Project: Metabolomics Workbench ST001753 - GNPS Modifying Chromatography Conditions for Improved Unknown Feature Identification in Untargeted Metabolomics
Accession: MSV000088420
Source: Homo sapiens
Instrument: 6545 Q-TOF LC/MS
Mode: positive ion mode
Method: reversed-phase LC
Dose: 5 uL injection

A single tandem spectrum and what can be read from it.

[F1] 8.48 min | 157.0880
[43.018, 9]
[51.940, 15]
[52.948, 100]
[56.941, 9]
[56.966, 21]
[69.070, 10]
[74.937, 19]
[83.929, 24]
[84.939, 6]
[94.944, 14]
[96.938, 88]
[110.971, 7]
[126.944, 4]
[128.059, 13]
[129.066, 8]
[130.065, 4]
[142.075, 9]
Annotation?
Unassigned.
